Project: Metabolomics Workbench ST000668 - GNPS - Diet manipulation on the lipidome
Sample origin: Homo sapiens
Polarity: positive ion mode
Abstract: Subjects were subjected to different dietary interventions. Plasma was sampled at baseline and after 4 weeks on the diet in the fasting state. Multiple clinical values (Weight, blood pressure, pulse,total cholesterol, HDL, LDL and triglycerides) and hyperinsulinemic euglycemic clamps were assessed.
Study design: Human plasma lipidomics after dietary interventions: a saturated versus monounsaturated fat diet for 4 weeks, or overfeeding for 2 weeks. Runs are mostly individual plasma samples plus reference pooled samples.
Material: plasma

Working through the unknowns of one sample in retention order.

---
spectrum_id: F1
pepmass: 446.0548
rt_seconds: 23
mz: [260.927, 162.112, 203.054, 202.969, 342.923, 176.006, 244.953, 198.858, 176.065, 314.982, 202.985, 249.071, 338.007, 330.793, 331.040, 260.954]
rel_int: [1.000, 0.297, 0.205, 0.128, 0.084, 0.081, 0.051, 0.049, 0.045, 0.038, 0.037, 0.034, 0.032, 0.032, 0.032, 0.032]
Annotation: Reads as inorganic or metal-containing ion. Estimated probability 0.80.

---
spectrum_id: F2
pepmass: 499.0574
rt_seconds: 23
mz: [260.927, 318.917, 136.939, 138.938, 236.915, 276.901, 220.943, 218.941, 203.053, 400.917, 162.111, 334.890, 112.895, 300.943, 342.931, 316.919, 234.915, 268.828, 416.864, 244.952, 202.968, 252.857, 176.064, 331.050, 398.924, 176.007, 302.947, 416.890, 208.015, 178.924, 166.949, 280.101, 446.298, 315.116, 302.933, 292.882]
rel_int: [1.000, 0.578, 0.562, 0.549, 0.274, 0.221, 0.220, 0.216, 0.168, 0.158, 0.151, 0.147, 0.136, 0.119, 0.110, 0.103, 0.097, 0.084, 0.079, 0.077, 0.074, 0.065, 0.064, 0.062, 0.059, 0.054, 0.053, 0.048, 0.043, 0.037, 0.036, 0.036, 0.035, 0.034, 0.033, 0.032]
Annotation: Reads as inorganic or metal-containing ion. Estimated probability 0.80.

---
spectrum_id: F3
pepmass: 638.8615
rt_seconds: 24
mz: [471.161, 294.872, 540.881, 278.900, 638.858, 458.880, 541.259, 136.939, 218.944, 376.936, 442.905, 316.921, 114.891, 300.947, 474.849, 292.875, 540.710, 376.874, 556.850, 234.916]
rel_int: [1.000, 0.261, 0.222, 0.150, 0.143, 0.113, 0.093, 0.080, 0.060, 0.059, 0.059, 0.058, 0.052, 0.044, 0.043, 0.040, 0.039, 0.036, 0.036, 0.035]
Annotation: Reads as inorganic or metal-containing ion. Estimated probability 0.65.

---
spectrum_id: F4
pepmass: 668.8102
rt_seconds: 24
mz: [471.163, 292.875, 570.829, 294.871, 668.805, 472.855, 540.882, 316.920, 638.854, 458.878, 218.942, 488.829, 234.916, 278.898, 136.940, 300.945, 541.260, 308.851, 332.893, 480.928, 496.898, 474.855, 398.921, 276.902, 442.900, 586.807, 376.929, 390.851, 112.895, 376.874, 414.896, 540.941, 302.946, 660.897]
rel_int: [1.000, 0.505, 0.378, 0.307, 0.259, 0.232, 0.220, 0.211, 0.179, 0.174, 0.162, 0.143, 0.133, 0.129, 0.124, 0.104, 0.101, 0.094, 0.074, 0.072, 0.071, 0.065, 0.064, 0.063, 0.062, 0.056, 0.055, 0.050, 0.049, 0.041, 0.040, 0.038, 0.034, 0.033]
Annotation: Reads as inorganic or metal-containing ion. Estimated probability 0.65.

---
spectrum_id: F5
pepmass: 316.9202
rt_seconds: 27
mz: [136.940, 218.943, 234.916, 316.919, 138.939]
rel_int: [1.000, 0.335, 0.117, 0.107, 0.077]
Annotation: Reads as salt cluster ion (C4H9O8PNaK2+). Estimated probability 0.97.

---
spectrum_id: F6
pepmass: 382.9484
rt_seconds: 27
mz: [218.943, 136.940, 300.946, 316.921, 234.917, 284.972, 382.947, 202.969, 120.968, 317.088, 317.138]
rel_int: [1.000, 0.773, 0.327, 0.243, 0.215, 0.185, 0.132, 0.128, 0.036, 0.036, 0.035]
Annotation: Reads as inorganic or metal-containing ion. Estimated probability 0.80.

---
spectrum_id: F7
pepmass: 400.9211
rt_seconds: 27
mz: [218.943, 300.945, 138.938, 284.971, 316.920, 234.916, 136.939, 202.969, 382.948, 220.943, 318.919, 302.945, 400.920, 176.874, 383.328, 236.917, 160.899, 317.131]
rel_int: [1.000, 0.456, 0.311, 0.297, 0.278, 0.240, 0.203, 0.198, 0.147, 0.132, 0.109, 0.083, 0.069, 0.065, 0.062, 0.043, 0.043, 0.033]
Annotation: Reads as inorganic or metal-containing ion. Estimated probability 0.80.

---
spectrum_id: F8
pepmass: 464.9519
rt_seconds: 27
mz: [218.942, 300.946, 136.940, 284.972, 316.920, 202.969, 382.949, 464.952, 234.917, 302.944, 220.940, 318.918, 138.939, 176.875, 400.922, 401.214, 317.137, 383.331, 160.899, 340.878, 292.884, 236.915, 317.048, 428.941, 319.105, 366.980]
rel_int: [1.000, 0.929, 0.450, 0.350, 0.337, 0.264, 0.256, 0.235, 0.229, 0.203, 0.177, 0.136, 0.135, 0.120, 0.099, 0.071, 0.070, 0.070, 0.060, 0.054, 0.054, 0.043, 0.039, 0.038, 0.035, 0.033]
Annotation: Reads as inorganic or metal-containing ion. Estimated probability 0.80.

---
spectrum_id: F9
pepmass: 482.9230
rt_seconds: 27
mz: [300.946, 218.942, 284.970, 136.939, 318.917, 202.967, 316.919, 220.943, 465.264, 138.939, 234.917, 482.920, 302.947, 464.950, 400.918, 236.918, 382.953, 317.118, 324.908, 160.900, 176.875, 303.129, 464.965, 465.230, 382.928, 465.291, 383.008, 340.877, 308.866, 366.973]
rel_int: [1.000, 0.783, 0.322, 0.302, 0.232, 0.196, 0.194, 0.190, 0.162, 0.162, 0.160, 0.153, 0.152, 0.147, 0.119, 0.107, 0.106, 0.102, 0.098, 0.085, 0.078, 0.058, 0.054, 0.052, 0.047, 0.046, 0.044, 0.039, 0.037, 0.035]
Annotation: Reads as inorganic or metal-containing ion. Estimated probability 0.80.

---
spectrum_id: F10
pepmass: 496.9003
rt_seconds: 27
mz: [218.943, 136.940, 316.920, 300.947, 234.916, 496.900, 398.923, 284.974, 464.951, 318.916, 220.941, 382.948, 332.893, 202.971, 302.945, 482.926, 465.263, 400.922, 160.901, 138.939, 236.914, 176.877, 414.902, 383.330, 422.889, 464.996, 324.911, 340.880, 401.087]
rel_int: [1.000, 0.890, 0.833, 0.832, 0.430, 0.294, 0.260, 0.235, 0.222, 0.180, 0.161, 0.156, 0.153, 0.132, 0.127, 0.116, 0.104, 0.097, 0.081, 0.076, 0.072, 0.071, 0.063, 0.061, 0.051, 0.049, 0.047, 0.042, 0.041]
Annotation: Reads as inorganic or metal-containing ion. Estimated probability 0.80.

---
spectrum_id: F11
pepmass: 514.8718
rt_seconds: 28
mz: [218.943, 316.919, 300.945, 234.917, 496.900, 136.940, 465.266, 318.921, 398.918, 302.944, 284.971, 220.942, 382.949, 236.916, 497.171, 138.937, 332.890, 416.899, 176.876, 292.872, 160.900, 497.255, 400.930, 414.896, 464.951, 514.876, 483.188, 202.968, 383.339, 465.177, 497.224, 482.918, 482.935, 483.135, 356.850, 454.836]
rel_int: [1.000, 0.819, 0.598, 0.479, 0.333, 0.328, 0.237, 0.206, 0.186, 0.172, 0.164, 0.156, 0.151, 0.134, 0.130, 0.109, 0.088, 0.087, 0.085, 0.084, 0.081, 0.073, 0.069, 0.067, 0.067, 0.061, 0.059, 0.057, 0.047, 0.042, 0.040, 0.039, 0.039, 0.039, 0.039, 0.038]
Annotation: Reads as inorganic or metal-containing ion. Estimated probability 0.80.

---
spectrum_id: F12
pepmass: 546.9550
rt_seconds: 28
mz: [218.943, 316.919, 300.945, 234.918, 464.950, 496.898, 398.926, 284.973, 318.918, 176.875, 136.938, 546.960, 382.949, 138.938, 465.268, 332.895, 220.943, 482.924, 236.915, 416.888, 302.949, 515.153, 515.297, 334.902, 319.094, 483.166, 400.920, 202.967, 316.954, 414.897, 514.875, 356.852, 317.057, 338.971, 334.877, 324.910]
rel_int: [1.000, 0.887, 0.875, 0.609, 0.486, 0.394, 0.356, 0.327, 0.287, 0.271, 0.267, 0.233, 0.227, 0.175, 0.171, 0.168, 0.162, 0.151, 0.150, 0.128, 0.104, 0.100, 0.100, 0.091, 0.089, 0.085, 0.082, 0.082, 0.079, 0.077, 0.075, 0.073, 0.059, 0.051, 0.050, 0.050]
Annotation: Reads as inorganic or metal-containing ion. Estimated probability 0.80.

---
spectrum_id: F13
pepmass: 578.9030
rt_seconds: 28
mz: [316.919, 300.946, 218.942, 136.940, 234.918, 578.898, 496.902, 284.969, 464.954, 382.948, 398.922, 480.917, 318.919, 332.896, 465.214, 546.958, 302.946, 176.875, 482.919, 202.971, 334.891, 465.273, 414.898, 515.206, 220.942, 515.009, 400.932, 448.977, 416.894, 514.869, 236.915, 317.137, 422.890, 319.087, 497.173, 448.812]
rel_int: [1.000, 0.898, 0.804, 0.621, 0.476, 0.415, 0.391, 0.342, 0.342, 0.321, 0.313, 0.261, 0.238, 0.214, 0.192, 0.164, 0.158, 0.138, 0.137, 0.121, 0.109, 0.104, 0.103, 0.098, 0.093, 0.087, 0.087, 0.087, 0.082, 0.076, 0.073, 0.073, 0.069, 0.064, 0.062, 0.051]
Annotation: Reads as inorganic or metal-containing ion. Estimated probability 0.80.

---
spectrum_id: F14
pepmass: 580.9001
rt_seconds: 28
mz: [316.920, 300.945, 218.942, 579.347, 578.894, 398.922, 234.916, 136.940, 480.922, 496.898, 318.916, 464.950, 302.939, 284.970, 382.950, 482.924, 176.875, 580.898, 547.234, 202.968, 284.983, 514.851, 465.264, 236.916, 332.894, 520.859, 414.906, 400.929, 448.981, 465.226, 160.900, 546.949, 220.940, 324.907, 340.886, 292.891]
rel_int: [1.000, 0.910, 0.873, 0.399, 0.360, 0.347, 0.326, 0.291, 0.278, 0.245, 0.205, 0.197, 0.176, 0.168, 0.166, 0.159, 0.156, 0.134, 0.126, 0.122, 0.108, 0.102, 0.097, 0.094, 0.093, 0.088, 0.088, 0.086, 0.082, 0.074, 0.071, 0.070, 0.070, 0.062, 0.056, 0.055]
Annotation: Reads as inorganic or metal-containing ion. Estimated probability 0.80.

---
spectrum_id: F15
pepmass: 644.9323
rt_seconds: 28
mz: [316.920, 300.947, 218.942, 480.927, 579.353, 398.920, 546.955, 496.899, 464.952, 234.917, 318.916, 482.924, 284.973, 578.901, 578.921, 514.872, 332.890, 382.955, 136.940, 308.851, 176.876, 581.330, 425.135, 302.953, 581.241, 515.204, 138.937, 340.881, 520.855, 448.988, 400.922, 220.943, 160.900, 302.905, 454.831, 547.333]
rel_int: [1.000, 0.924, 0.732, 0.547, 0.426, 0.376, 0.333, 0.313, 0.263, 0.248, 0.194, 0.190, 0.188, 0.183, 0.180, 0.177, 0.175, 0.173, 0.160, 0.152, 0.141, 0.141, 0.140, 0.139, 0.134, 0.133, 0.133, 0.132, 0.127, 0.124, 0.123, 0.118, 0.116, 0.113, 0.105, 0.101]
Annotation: Reads as inorganic or metal-containing ion. Estimated probability 0.65.
